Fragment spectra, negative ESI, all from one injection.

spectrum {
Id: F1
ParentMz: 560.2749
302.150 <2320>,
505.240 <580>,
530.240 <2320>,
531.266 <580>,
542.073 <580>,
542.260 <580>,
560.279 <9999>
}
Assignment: A weak lead: LPS 18:0, C24H48NO9P, [M+Cl]-. This ion alone may not settle the call. tR 3.6 min.

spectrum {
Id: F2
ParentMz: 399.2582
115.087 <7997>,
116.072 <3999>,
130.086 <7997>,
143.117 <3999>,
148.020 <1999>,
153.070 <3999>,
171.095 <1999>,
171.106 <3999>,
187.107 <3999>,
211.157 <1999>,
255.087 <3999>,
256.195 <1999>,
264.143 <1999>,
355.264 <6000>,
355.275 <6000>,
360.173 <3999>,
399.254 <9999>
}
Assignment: Low-mass fragments fit 116.072 C5H10NO2-, 115.087 C5H11N2O-. No confident formula. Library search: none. tR 3.6 min.

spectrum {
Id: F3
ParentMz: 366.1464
42.001 <1999>,
85.039 <1999> <C3H5N2O->,
87.975 <3999>,
119.045 <1999> <C3H7N2O3->,
130.077 <3999>,
131.050 <6000> <C9H7O->,
135.048 <1999>,
163.039 <6000>,
176.071 <1999> <C10H10NO2->,
180.070 <1999>,
181.050 <3999> <C9H9O4->,
193.095 <1999>,
202.089 <1999> <C12H12NO2->,
206.037 <1999>,
207.047 <6000>,
207.057 <1999> <C13H7N2O->,
216.105 <1999> <C13H14NO2->,
237.088 <3999> <C11H13N2O4->,
248.053 <1999>,
248.082 <1999> <C15H10N3O->,
249.055 <6000> <C16H9O3->,
278.074 <1999>,
307.058 <3999>,
328.221 <3999>,
328.236 <3999>,
330.227 <6000>,
355.118 <9999>,
355.129 <6000>
}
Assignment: Best ion formula, uncertain: C20H20N3O4-. A better scan would help confirm this. tR 3.6 min.

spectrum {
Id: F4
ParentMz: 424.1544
41.998 <1300> <CNO->,
46.997 <3901> <CH3S->,
74.023 <2600>,
99.061 <1300>,
101.032 <1300>,
104.033 <3901>,
116.052 <1300> <C8H6N->,
119.047 <1300> <C3H7N2O3->,
140.975 <1300> <C4HN2O2S->,
141.067 <2600> <C6H9N2O2->,
145.028 <1300>,
147.057 <1300> <C8H7N2O->,
160.074 <2600>,
164.065 <1300>,
172.070 <2600>,
172.077 <2600> <C11H10NO->,
186.051 <1300> <C6H8N3O4->,
189.068 <9936> <C10H9N2O2->,
204.077 <1300> <C10H10N3O2->,
212.073 <3901>,
215.079 <1300>,
221.097 <2600>,
242.009 <1300>,
260.075 <9877> <C14H14NO2S->,
308.147 <2600>,
337.121 <5200>,
394.129 <9999>,
394.149 <7924>
}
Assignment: Ion C19H26N3O6S-, likely [M-H]- of C19H27N3O6S; structure open. Class: Polypeptides. A better scan would help confirm this. tR 3.6 min.
Ranked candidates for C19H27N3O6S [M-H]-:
  CSCCC(NC(C)=O)C(=O)NC(Cc1ccccc1)C(=O)NC(CO)C(=O)O (in silico): 20%
  other: 80%

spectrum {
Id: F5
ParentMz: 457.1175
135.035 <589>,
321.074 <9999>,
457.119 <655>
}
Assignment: Tentative formulas, best first: C21H21N4O6S- 0.15. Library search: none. tR 3.6 min.

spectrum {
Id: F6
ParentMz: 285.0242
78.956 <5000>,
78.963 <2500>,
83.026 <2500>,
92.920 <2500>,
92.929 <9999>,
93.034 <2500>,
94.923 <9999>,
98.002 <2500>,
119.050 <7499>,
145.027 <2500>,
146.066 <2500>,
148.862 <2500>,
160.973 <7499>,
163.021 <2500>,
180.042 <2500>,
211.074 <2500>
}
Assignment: Reads as inorganic or metal-containing ion. A better scan would help confirm this. tR 3.6 min.

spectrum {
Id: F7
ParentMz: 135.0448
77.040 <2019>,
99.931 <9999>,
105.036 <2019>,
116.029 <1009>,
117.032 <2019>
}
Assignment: Best ion formula, uncertain: C8H7O2-. tR 3.7 min.

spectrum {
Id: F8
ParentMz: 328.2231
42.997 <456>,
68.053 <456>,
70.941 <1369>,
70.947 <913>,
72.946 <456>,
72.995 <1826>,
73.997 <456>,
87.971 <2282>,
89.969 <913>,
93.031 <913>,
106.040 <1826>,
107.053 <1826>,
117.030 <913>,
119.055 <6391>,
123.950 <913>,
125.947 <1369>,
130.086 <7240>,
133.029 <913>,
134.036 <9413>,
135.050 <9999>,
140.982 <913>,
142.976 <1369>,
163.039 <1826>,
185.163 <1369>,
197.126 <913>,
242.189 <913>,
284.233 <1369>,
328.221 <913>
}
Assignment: The ion is C16H30N3O4-. A better scan would help confirm this. Much of the strong signal is not assigned to this ion. tR 3.7 min.

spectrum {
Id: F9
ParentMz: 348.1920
70.945 <3332>,
87.058 <6664>,
87.062 <3332>,
130.088 <9999> <C6H12NO2->,
131.046 <3332> <C4H7N2O3->,
134.037 <3332>,
163.040 <3332> <C9H7O3->,
217.106 <6664>,
284.226 <3332>
}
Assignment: Ion C18H26N3O4-, likely [M-H]- of C18H27N3O4; structure open. A better scan would help confirm this. tR 3.7 min.
Ranked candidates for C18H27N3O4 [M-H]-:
  Ala-Phe-Leu, CC(C)CC(NC(=O)C(Cc1ccccc1)NC(=O)C(C)N)C(=O)O: 16%
  Ala-Phe-Ile, CCC(C)C(NC(=O)C(Cc1ccccc1)NC(=O)C(C)N)C(=O)O: 4%
  other: 80%

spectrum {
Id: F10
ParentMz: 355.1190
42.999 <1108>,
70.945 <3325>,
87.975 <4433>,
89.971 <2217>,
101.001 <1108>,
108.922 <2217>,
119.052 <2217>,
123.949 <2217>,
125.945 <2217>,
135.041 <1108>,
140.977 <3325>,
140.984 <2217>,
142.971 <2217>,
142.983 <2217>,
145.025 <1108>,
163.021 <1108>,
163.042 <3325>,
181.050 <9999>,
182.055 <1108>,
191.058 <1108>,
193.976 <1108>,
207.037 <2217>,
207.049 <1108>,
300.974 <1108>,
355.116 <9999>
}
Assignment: Best ion formula, uncertain: C20H19O6-. A better scan would help confirm this. Much of the strong signal is not assigned to this ion. tR 3.7 min.

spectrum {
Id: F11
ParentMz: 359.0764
72.947 <1185>,
72.993 <7655> <C2HO3->,
87.972 <1185>,
89.971 <1185>,
93.039 <2369>,
119.050 <1777> <C8H7O->,
135.046 <1777> <C8H7O2->,
147.047 <1185>,
207.073 <1185>,
211.080 <4089>,
212.075 <1185>,
223.082 <3244>,
225.091 <1185> <C15H13O2->,
227.072 <1777> <C14H11O3->,
227.083 <1777>,
235.078 <3891> <C16H11O2->,
239.072 <1777> <C15H11O3->,
240.072 <1185>,
240.083 <1185>,
241.094 <6122>,
243.064 <1777> <C14H11O4->,
253.085 <9999> <C16H13O3->,
267.060 <1777>,
269.082 <7392> <C16H13O4- (loss of C2H2O4)>,
285.077 <4838> <C16H13O5- (loss of C2H2O3)>,
287.109 <1185>,
297.079 <5063> <C17H13O5- (loss of CH2O3)>,
315.082 <2369>
}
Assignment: Best ion formula, uncertain: C18H15O8-. tR 3.7 min.

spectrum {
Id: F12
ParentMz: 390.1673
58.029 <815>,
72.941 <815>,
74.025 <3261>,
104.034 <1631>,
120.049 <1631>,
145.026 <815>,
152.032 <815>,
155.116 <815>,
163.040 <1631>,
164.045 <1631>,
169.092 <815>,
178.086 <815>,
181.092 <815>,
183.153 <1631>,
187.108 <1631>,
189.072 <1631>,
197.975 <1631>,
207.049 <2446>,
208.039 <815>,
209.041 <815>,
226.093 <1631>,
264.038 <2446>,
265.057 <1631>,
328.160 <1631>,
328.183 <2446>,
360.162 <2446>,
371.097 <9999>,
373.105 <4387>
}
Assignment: Low-mass fragments fit 104.034 C3H6NO3-, 74.025 C2H4NO2-, 58.029 C2H4NO-. No confident formula. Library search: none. tR 3.7 min.

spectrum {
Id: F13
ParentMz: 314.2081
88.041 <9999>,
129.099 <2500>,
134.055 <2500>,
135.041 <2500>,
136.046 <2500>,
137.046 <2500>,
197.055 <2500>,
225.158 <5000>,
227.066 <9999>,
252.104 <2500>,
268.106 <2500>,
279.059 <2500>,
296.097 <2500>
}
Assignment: The ion is C15H28N3O4-. A better scan would help confirm this. Much of the strong signal is not assigned to this ion. tR 3.7 min.

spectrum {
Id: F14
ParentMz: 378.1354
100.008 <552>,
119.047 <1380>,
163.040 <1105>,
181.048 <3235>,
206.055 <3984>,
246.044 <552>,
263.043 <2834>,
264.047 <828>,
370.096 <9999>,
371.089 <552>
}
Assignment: Best ion formula, uncertain: C22H20NO5-. A better scan would help confirm this. Much of the strong signal is not assigned to this ion. tR 3.7 min.

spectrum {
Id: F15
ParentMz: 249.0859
58.026 <559>,
70.945 <559>,
118.063 <1117>,
128.045 <839>,
128.053 <2734>,
131.042 <1117>,
144.045 <9999> <C9H6NO->,
146.061 <1398> <C9H8NO->
}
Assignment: [M-H]- of C12H14N2O4, probably 2-acetamido-4-(2-aminophenyl)-4-oxobutanoic acid, CC(=O)NC(CC(=O)c1ccccc1N)C(=O)O. Class: Organooxygen compounds. A better scan would help confirm this. tR 3.7 min.
Ranked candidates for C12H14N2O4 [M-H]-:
  2-acetamido-4-(2-aminophenyl)-4-oxobutanoic acid, CC(=O)NC(CC(=O)c1ccccc1N)C(=O)O: 77%
  other: 23%

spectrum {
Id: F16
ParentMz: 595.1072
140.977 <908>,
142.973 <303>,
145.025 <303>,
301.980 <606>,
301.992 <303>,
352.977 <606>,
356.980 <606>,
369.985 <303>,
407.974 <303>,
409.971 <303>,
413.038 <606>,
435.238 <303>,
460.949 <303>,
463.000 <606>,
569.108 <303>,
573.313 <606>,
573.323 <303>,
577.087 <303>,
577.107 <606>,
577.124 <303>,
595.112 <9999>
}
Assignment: Best ion formula, uncertain: C29H23O14-. This ion alone may not settle the call. tR 3.7 min.

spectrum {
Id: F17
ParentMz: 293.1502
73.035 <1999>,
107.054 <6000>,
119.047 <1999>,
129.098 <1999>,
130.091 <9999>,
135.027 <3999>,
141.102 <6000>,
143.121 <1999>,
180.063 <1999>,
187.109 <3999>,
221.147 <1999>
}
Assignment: Best ion formula, uncertain: C15H21N2O4-. A better scan would help confirm this. Much of the strong signal is not assigned to this ion. tR 3.7 min.

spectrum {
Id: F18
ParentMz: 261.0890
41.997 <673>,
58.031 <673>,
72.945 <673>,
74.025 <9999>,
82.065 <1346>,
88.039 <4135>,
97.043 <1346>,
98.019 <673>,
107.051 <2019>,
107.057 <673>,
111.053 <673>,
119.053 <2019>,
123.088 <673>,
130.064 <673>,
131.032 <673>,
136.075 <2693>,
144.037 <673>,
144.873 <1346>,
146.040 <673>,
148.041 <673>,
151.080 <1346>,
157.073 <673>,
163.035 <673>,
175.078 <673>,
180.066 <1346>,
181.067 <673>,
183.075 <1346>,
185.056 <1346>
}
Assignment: Low-mass fragments fit 88.039 C3H6NO2-, 74.025 C2H4NO2-, 58.031 C2H4NO-. No confident formula. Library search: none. tR 3.7 min.

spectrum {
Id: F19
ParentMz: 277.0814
41.999 <1123> <CNO->,
46.996 <1123>,
58.030 <1123> <C2H4NO->,
87.971 <1123>,
113.037 <1123> <C4H5N2O2->,
128.049 <2246> <C9H6N->,
128.061 <1123>,
129.053 <1123>,
130.065 <9999> <C9H8N->,
131.035 <1123> <C5H7O4->,
141.102 <1123>,
144.047 <4492> <C9H6NO->,
144.871 <5615>,
146.059 <4492>,
157.073 <1123>,
174.052 <3369>,
179.036 <1123> <C9H7O4- (loss of C4H6N2O)>,
185.054 <1123>,
190.055 <3369>,
197.128 <1123>
}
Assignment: Ion C13H13N2O5-, likely [M-H]- of C13H14N2O5; structure open. A better scan would help confirm this. tR 3.7 min.
Ranked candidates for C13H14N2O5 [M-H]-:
  2-acetamido-4-(2-formamidophenyl)-4-oxobutanoic acid, CC(=O)NC(CC(=O)c1ccccc1NC=O)C(=O)O (in silico): 5%
  CC(=O)NC(CC1(O)C(=O)Nc2ccccc21)C(=O)O (in silico): 4%
  CC(=O)N1C(C(=O)O)CC2(O)c3ccccc3NC12O: 3%
  other: 88%

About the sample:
Species: Homo sapiens
MS platform: ABI Sciex 6600 TripleTOF
Material: Cultured cells
Strain: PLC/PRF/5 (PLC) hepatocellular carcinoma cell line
Genotype: wild type
Run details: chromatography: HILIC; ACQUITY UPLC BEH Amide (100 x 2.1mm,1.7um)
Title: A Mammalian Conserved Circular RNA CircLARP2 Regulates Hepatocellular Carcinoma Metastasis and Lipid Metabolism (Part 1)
